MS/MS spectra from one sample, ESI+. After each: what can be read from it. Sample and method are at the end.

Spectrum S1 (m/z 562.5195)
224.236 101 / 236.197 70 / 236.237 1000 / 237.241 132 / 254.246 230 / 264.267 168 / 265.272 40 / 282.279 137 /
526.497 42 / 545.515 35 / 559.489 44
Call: A weak lead: Cer 36:3;O2, C36H67NO3, [M+H]+. A better scan would help confirm this. Observed at 10.9 min.
Fragment ions: 236.237 C16H30N+; 282.279 C18H36NO+; 526.497 C36H64NO+

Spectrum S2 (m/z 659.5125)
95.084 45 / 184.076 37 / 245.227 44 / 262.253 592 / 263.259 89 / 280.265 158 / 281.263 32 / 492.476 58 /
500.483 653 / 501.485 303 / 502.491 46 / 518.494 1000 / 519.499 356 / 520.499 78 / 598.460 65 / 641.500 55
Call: A weak lead: PE-Cer 34:2;O2, C36H71N2O6P, [M+H]+. Observed at 9.8 min.
Fragment ions: 245.227 C18H29+; 262.253 C18H32N+; 492.476 C32H62NO2+; 500.483 C34H62NO+; 518.494 C34H64NO2+; 598.460 C34H65NO5P+; 641.500 C36H70N2O5P+

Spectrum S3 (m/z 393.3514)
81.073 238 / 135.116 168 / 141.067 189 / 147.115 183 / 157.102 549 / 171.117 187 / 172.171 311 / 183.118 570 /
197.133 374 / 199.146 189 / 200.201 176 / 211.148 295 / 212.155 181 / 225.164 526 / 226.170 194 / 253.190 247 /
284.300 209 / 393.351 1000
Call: Tentative composition C29H45+. Observed at 10.9 min.

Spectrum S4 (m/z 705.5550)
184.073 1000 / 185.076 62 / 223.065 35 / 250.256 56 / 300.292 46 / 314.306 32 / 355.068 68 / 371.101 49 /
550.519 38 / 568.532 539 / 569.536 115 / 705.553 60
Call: Tentative composition C38H78N2O7P+. Observed at 10.1 min.
Fragment ions: 568.532 C35H70NO4+; 705.553 precursor

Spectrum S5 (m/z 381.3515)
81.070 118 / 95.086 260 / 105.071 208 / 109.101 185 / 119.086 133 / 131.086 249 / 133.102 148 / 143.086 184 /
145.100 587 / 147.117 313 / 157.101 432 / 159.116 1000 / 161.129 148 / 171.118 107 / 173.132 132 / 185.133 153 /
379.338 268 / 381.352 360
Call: Ion formula C28H45+; adduct and structure open. Class: Steroids and steroid derivatives. Observed at 10.9 min.
Fragment ions: 81.070 C6H9+; 95.086 C7H11+; 105.071 C8H9+; 109.101 C8H13+; 119.086 C9H11+; 131.086 C10H11+; 143.086 C11H11+; 145.100 C11H13+; 147.117 C11H15+; 157.101 C12H13+; 173.132 C13H17+; 185.133 C14H17+; 381.352 precursor

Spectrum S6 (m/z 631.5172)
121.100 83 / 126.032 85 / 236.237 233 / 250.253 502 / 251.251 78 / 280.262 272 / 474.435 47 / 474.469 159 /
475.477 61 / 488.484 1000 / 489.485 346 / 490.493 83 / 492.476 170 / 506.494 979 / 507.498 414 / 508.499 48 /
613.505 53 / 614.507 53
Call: Tentative formulas, best first: C37H67N4O4+, score 0.11. Observed at 10.3 min.

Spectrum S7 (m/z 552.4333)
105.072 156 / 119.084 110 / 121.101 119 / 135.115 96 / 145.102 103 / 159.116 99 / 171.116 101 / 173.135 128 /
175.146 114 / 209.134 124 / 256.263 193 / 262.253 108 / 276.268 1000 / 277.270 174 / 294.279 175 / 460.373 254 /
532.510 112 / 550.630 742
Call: Fragments with one fitting formula: 159.116 C12H15+. Observed at 11.2 min.

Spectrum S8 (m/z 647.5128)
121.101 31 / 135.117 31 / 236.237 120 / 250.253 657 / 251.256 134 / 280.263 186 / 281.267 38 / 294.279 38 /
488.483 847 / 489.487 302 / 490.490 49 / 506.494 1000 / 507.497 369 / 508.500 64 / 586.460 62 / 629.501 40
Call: A weak lead: PE-Cer 33:1;O2, C35H71N2O6P, [M+H]+. Observed at 9.9 min.
Fragment ions: 236.237 C16H30N+; 250.253 C17H32N+; 280.263 C18H34NO+; 488.483 C33H62NO+; 506.494 C33H64NO2+; 586.460 C33H65NO5P+

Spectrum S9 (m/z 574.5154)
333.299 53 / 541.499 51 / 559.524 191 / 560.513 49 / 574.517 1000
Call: Ion formula C35H69NNaO3+; adduct and structure open. Another ion of the same compound would help confirm this. Observed at 11.7 min.

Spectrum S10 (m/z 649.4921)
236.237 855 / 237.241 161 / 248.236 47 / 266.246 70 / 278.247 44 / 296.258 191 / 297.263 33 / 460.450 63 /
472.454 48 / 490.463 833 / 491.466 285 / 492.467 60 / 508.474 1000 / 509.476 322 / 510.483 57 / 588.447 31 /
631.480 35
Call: A weak lead: PE-Cer 32:1;O3, C34H69N2O7P, [M+H]+. Observed at 9.3 min.
Fragment ions: 236.237 C16H30N+; 296.258 C18H34NO2+; 460.450 C31H58NO+; 490.463 C32H60NO2+; 508.474 C32H62NO3+

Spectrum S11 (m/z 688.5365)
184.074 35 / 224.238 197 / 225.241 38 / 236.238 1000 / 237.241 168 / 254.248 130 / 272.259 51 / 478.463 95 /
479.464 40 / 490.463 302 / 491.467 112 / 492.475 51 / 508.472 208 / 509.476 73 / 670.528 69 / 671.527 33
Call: A weak lead: HexCer 32:1;O3, C38H73NO9, [M+H]+. Observed at 9.7 min.
Fragment ions: 224.238 C15H30N+; 236.238 C16H30N+; 254.248 C16H32NO+; 272.259 C16H34NO2+; 478.463 C31H60NO2+; 490.463 C32H60NO2+; 508.472 C32H62NO3+; 670.528 C38H72NO8+

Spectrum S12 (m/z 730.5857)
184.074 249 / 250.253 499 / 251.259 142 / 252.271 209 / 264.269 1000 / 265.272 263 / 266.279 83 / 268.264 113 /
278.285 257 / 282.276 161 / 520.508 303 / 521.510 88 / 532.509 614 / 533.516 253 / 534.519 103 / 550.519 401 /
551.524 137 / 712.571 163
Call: Likely the lipid HexCer 35:1;O3 (C41H79NO9, [M+H]+). Observed at 10.6 min.
Fragment ions: 250.253 C17H32N+; 264.269 C18H34N+; 268.264 C17H34NO+; 278.285 C19H36N+; 520.508 C34H66NO2+; 532.509 C35H66NO2+; 550.519 C35H68NO3+; 712.571 C41H78NO8+

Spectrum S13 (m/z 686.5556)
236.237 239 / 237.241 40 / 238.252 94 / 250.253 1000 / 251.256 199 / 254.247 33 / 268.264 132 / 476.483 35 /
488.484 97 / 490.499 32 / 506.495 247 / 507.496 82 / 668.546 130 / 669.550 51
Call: A weak lead: HexCer 33:1;O2, C39H75NO8, [M+H]+. Observed at 10.2 min.
Fragment ions: 236.237 C16H30N+; 238.252 C16H32N+; 250.253 C17H32N+; 268.264 C17H34NO+; 488.484 C33H62NO+; 506.495 C33H64NO2+; 668.546 C39H74NO7+

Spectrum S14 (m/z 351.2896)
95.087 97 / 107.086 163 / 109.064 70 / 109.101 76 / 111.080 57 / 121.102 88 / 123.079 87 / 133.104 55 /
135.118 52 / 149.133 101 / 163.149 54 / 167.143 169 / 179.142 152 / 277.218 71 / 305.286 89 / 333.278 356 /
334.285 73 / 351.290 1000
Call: Tentatively 3,4-Dimethyl-5-pentyl-2-furanundecanoic acid, CCCCCc1oc(CCCCCCCCCCC(=O)O)c(C)c1C or a related isomer (C22H38O3, [M+H]+). Observed at 9.2 min.
Fragment ions: 107.086 C8H11+; 109.064 C7H9O+; 109.101 C8H13+; 111.080 C7H11O+; 121.102 C9H13+; 135.118 C10H15+; 149.133 C11H17+; 167.143 C11H19O+; 333.278 C22H37O2+; 351.290 precursor
Ranked candidates for C22H38O3 [M+H]+: 3,4-Dimethyl-5-pentyl-2-furanundecanoic acid, CCCCCc1oc(CCCCCCCCCCC(=O)O)c(C)c1C: 0.41; 11-(5-hexyl-4-methylfuran-2-yl)undecanoic acid, CCCCCCc1oc(CCCCCCCCCCC(=O)O)cc1C: 0.04; none of these: 0.55

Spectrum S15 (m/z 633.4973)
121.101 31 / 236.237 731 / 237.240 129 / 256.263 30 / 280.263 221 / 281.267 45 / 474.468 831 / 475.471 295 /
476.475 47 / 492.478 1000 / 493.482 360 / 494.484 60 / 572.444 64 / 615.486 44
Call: Likely the lipid PE-Cer 32:1;O2 (C34H69N2O6P, [M+H]+). Observed at 9.5 min.
Fragment ions: 236.237 C16H30N+; 280.263 C18H34NO+; 474.468 C32H60NO+; 492.478 C32H62NO2+; 572.444 C32H63NO5P+; 615.486 C34H68N2O5P+

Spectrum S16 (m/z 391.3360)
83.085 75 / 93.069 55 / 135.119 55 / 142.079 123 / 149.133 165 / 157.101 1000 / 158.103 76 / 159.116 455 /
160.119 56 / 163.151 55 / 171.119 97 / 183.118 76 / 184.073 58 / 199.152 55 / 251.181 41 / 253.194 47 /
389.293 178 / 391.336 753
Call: Fragments with one fitting formula: 157.101 C12H13+, 149.133 C11H17+, 93.069 C7H9+, 83.085 C6H11+. Observed at 8.7 min.

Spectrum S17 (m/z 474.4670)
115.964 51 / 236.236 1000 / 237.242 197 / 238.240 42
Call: Tentative composition C32H60NO+. Observed at 10.8 min.

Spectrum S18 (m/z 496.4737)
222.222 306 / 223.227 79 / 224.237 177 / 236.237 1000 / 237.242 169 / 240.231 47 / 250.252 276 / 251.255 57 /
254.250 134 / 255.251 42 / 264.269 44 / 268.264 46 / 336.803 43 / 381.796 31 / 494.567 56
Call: Likely the lipid Cer 31:1;O2 (C31H61NO3, [M+H]+). Observed at 10.5 min.
Fragment ions: 222.222 C15H28N+; 224.237 C15H30N+; 236.237 C16H30N+; 250.252 C17H32N+; 264.269 C18H34N+; 268.264 C17H34NO+

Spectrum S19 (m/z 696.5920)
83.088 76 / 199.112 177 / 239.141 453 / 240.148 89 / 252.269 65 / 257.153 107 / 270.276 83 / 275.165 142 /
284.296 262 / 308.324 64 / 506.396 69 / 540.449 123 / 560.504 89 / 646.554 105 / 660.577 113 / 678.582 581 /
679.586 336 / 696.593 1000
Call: Neutral losses: H2O to 678.582. Tentative formulas, best first: C38H83NO7P+, score 0.14. Observed at 11.3 min.

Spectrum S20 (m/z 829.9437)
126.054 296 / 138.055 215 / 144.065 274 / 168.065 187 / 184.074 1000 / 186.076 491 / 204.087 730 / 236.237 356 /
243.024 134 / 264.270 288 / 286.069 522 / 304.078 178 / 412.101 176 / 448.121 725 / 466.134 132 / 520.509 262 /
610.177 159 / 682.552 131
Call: Fragments with one fitting formula: 168.065 C8H10NO3+, 144.065 C6H10NO3+, 138.055 C7H8NO2+. Observed at 9.0 min.

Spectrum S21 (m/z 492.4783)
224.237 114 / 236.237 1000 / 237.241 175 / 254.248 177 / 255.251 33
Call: A weak lead: Cer 32:1;O2, C32H63NO3, [M+H-H2O]+. Observed at 10.8 min.
Fragment ions: 224.237 C15H30N+; 236.237 C16H30N+; 254.248 C16H32NO+

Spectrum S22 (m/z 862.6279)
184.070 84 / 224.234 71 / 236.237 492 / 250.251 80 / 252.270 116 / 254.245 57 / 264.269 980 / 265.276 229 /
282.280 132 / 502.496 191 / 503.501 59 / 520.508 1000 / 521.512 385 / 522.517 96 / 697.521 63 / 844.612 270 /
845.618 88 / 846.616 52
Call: A weak lead: Hex2Cer 34:1;O2, C46H87NO13, [M+H]+. Observed at 10.1 min.
Fragment ions: 236.237 C16H30N+; 252.270 C17H34N+; 264.269 C18H34N+; 282.280 C18H36NO+; 520.508 C34H66NO2+; 844.612 C46H86NO12+

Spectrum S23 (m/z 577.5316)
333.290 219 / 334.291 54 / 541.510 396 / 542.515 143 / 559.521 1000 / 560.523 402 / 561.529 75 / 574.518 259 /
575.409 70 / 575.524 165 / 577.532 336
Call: Tentative composition C36H69N2O3+. Observed at 11.6 min.
Fragment ions: 333.290 C21H37N2O+; 541.510 C36H65N2O+; 559.521 C36H67N2O2+; 577.532 precursor
Ranked candidates for C36H68N2O3 [M+H]+: 2,3-bis(2-hydroxypentadecylamino)phenol, CCCCCCCCCCCCCC(O)CNc1cccc(O)c1NCC(O)CCCCCCCCCCCCC: 0.20; none of these: 0.80

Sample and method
Source given for the study: food metagenome
Instrument: maXis
Extract: ethanol-water (19:1)
Method: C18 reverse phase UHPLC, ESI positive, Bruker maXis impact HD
Material: Snails_cooked_NS_as_to_cooking_method
Setting: solid material, frozen
Dataset: GFOP - Food - Beverage - Data set 1
Tags: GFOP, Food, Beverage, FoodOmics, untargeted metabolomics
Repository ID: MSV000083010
